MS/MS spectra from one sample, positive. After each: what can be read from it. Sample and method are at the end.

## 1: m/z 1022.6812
Tall (> 50 %): m/z 685.451; 1022.680
Medium (15–50 %): m/z 199.162; 227.160; 229.102; 245.170; 338.223; 342.191; 441.267; 451.310; 459.279; 469.324; 554.357; 564.406; 572.369; 582.412; 667.446; 686.455; 909.598
Short (≤ 15 %): m/z 356.234; 395.259; 526.357
Assignment: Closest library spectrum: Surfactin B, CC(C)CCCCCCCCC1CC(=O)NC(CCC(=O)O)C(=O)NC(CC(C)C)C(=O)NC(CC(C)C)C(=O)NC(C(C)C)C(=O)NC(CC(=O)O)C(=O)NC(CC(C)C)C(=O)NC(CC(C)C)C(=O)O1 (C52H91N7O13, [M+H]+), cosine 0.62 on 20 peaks; too weak to name it. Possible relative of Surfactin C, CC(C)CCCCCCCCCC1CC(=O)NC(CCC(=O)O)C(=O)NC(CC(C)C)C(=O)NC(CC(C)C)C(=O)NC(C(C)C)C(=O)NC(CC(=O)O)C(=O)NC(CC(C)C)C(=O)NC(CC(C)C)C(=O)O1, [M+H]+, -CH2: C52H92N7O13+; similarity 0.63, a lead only. No formula scored well. tR 373 s.

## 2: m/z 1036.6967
Tall (> 50 %): m/z 685.451; 1036.697 [C53H94N7O13+ precursor]
Medium (15–50 %): m/z 227.158; 328.176; 342.193 [C18H24N5O2+]; 352.240 [C24H32O2+•]; 441.266; 465.328 [C21H45N4O7+]; 483.338; 554.352; 596.428; 686.453
Short (≤ 15 %): m/z 86.064; 199.162; 229.102; 245.171 [C9H21N6O2+]; 360.205; 370.250 [C24H34O3+•]; 578.415 [C32H56N3O6+]; 695.500 [C42H67N2O6+]; 711.457 [C41H63N2O8+]; 923.610 [C52H83N4O10+ (CH11N3O3 lost)]
Assignment: Best ion formula, uncertain: C53H94N7O13+. Another ion of the same compound would help confirm this. tR 379 s.

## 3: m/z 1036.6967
Tall (> 50 %): m/z 685.448; 1036.696 [C53H94N7O13+ precursor]
Medium (15–50 %): m/z 227.159; 229.102; 328.178 [C19H24N2O3+•]; 352.237 [C20H28N6+•]; 441.264; 465.330; 483.335; 554.352; 578.419; 596.429; 686.452; 695.498 [C42H67N2O6+]; 923.606 [C47H83N6O12+ (C6H11NO lost)]
Short (≤ 15 %): m/z 326.232 [C18H32NO4+]; 342.192; 370.254; 459.277 [C16H39N6O9+]; 484.343; 711.453 [C36H63N4O10+]; 1008.702
Assignment: Best ion formula, uncertain: C53H94N7O13+. Another ion of the same compound would help confirm this. tR 381 s.

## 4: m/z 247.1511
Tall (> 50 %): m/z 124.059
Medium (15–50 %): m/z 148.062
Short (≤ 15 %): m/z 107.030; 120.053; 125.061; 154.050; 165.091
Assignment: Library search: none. No formula scored well. tR 399 s.

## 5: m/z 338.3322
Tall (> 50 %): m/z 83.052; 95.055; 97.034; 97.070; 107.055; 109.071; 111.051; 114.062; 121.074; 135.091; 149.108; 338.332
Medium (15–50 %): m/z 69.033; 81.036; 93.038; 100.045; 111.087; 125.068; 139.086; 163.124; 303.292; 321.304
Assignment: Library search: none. No formula scored well. Precursor loses NH3 to 321.304. Fragments with one fitting formula: 135.091 C8H11N2+, 69.033 C4H5O+. tR 407 s.

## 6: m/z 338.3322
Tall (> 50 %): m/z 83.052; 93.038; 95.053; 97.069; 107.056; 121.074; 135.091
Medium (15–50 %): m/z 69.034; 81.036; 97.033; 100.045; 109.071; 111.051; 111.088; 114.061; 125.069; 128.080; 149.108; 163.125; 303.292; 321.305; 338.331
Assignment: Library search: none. No formula scored well. Precursor loses NH3 to 321.305. Fragments with one fitting formula: 69.034 C4H5O+. tR 410 s.

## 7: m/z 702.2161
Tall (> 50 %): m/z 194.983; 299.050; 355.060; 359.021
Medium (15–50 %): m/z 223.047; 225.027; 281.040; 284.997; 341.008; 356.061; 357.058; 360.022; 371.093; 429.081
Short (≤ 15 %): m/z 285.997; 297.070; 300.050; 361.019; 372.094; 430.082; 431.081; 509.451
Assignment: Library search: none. Ranked ion formulas (unconfirmed): C33H40N3O10S2+ 0.11. tR 416 s.

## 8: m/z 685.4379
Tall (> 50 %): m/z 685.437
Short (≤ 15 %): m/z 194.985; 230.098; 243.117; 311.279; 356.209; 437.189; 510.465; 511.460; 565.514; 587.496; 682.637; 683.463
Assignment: Ion formula C42H63NaO4P+; adduct and structure open. Another ion of the same compound would help confirm this. tR 420 s.

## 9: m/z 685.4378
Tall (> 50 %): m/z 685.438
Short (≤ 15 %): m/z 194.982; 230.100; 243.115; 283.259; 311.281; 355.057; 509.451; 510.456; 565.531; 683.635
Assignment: Best ion formula, uncertain: C37H67O7P2+. A better scan would help confirm this. tR 422 s.

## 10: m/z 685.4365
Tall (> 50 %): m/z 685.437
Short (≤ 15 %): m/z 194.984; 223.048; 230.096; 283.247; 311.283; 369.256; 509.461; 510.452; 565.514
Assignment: Best ion formula, uncertain: C37H67O7P2+. A better scan would help confirm this. tR 423 s.

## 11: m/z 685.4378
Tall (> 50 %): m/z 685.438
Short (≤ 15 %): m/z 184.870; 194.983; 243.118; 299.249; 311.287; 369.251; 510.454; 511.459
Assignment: Best ion formula, uncertain: C37H67O7P2+. A better scan would help confirm this. tR 425 s.

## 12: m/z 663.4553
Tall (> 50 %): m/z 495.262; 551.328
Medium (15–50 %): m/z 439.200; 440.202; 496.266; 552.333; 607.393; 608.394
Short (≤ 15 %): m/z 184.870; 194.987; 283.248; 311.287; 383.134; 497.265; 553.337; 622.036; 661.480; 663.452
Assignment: Ion formula C42H64O4P+; adduct and structure open. A better scan would help confirm this. tR 427 s.

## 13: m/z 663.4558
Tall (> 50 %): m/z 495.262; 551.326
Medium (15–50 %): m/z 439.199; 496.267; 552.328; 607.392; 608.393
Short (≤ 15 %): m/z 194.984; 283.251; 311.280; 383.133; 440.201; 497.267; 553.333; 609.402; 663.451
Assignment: Ion formula C42H64O4P+; adduct and structure open. A better scan would help confirm this. tR 434 s.

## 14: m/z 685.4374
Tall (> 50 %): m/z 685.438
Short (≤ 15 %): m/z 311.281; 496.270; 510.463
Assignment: Best ion formula, uncertain: C37H67O7P2+. A better scan would help confirm this. tR 435 s.

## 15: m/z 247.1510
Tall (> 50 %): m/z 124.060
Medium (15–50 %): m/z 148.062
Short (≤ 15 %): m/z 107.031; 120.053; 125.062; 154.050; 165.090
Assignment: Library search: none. No formula scored well. tR 438 s.

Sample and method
Study organism: Skin microbe isolates
Mass spectrometer: impact HD
Sample: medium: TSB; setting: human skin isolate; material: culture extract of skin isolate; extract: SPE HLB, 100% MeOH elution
Dataset: Human Skin Microbiome Isolates
Keywords: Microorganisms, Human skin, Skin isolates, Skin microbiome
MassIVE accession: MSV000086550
